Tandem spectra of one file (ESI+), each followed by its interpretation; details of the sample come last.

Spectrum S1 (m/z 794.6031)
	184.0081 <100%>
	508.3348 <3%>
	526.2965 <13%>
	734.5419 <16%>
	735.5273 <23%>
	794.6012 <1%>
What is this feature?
Ion formula probably C46H85NO7P+. This scan alone may not settle the call. tR 1284 s.

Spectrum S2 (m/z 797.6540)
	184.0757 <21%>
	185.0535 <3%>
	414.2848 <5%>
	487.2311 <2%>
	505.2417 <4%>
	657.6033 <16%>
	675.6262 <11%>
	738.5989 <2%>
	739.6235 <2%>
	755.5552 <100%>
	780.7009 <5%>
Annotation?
Ion formula probably C46H90N2O6P+. This scan alone may not settle the call. Some main peaks are unassigned, so the spectrum may be mixed. tR 1286 s.

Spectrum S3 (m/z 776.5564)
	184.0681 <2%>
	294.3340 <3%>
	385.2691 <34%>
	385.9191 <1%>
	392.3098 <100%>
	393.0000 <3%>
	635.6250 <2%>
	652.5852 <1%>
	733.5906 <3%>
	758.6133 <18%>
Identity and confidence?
Ion formula probably C45H79NO7P+. This scan alone may not settle the call. tR 1288 s.

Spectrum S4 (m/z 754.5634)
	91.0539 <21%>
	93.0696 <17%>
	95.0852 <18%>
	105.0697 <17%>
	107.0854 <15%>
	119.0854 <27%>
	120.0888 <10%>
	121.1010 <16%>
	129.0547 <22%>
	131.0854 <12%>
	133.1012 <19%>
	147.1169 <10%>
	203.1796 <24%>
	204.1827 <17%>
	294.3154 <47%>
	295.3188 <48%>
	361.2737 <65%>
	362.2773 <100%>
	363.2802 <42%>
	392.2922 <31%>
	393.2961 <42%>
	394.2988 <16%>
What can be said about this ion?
Fragments with one fitting formula: 147.1169 C11H15+, 133.1012 C10H13+, 131.0854 C10H11+, 129.0547 C6H9O3+, 121.1010 C9H13+, 119.0854 C9H11+, 107.0854 C8H11+, 105.0697 C8H9+, 95.0852 C7H11+, 93.0696 C7H9+, 91.0539 C7H7+. tR 1301 s.

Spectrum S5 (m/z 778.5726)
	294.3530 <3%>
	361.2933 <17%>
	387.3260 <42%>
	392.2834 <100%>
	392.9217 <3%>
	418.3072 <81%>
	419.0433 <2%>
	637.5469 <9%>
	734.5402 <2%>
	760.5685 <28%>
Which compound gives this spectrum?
A weak lead: PE O-40:6, C45H80NO7P, [M+H]+. This scan alone may not settle the call. tR 1304 s.
Peaks: m/z 387.3260 C26H43O2+; m/z 418.3072 C22H45NO4P+

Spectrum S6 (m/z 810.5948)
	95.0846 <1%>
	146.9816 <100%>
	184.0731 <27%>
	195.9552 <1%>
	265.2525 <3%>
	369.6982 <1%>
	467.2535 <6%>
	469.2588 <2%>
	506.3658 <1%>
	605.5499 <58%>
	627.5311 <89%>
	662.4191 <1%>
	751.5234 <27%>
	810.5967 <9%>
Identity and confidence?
Ion formula C44H86NNaO8P+; adduct and structure open. This scan alone may not settle the call. tR 1311 s.
Peaks: m/z 146.9816 C2H5NaO4P+; m/z 467.2535 C23H41NaO6P+; m/z 627.5311 C39H72NaO4+ (C5H14NO4P lost); m/z 751.5234 C41H77NaO8P+ (C3H9N lost); m/z 810.5967 precursor

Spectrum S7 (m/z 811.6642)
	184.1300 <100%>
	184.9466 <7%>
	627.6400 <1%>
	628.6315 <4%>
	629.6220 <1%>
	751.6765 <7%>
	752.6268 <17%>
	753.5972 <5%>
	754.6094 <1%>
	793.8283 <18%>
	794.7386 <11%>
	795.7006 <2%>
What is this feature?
Ion formula probably C47H92N2O6P+. This scan alone may not settle the call. Some main peaks are unassigned, so the spectrum may be mixed. tR 1316 s.

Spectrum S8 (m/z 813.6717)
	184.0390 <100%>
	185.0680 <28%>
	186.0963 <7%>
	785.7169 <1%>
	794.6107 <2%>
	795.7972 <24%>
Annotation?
A weak lead: SM 42:3;O2, C47H91N2O6P, [M+H]+. The selected precursor is its M+2 isotope peak. tR 1325 s.

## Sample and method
Organism: Homo sapiens
Extract: modified Folch chloroform/methanol
Method: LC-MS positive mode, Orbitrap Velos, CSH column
Material: plasma
Dataset: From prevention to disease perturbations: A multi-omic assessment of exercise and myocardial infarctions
